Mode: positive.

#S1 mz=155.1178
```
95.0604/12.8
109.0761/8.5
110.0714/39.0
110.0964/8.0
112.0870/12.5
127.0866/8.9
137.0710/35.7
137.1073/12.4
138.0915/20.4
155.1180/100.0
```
Tentative composition C8H15N2O+. Observed at 17 s.

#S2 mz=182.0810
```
119.0491/22.8 (C8H7O+ (loss of CH5NO2))
123.0440/35.1 (C7H7O2+ (loss of C2H5NO))
123.0916/9.1
136.0757/100.0 (C8H10NO+ tyrosine immonium)
137.1071/9.4
147.0440/19.3 (C9H7O2+ (loss of H2O + NH3))
164.0703/11.9 (C9H10NO2+ (loss of H2O))
165.0544/39.5 (C9H9O3+ (loss of NH3))
165.1021/50.7
182.0804/9.9 (C9H12NO3+ (precursor))
```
Likely Tyrosine, NC(Cc1ccc(O)cc1)C(=O)O (C9H11NO3, [M+H]+). Likely class: Carboxylic acids and derivatives. Estimated probability 0.85. Observed at 25 s.
Candidates for C9H11NO3 [M+H]+, with the chance of each: Tyrosine, NC(Cc1ccc(O)cc1)C(=O)O, p=0.85; none of these, p=0.15

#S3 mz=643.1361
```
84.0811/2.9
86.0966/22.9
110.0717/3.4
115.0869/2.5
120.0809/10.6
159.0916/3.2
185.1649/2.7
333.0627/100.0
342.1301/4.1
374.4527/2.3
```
Fragments with one fitting formula: 120.0809 C8H10N+, 86.0966 C5H12N+. Often a marker: 86.0966 (leucine or isoleucine immonium); isomers are possible. Observed at 173 s.

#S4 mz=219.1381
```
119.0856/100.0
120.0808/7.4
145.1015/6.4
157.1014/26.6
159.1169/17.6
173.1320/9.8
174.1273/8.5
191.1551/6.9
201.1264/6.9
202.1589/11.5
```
Formula candidates: C14H19O2+ 0.92. Assuming C14H19O2+: assigned ions: 173.1320 C13H17+, 159.1169 C12H15+, 157.1014 C12H13+, 145.1015 C11H13+, 119.0856 C9H11+. Neutral losses: C2H4O2 to 159.1169. Observed at 183 s.

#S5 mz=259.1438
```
84.0809/10.2 (C5H10N+)
109.0400/4.9 (C5H5N2O+)
112.0757/5.5 (C6H10NO+)
120.0808/6.8 (C8H10N+)
122.0966/5.9 (C8H12N+)
123.0553/5.1 (C6H7N2O+)
137.1073/4.7 (C8H13N2+)
165.1025/36.7 (C9H13N2O+ (loss of C6H6O))
241.1344/6.1 (C15H17N2O+ (loss of H2O))
259.1447/100.0 (C15H19N2O2+ (precursor))
```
[M+H]+ of C15H18N2O2; a weak lead is 3-butan-2-yl-6-[(4-hydroxyphenyl)methyl]-1H-pyrazin-2-one, CCC(C)c1ncc(Cc2ccc(O)cc2)[nH]c1=O or something close to it. Estimated probability 0.50. Observed at 197 s.
Candidates for C15H18N2O2 [M+H]+, with the chance of each: 3-butan-2-yl-6-[(4-hydroxyphenyl)methyl]-1H-pyrazin-2-one, CCC(C)c1ncc(Cc2ccc(O)cc2)[nH]c1=O, p=0.35; 3-benzyl-6-(2-methylpropylidene)piperazine-2,5-dione, CC(C)C=C1NC(=O)C(Cc2ccccc2)NC1=O, p=0.07; lumizinone A, CC(C)Cc1ncc(Cc2ccc(O)cc2)[nH]c1=O, p=0.04; none of these, p=0.54

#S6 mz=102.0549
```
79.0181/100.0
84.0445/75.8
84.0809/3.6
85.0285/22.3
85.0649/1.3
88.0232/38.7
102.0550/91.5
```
Likely formula C4H7NO2 ([M+H]+, ion C4H8NO2+). Observed at 223 s.

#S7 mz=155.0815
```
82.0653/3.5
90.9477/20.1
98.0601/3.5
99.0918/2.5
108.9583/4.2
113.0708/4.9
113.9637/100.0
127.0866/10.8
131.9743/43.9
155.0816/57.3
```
Composition C7H11N2O2+; not identified further. This ion alone may not settle the call. Much of the strong signal is not assigned to this ion. Observed at 243 s.

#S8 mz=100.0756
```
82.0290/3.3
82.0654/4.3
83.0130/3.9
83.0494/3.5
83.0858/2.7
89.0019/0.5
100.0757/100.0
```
Likely formula C5H9NO ([M+H]+, ion C5H10NO+). Observed at 244 s.

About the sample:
Species: Homo sapiens
MS platform: Q Exactive
Preparation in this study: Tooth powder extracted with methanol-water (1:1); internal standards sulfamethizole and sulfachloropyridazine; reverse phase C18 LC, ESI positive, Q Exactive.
Clinical group: no disease reported
Material: tooth powder
Extract: methanol-water (1:1)
Method: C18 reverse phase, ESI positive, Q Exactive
Study: phase2 1000 teeth
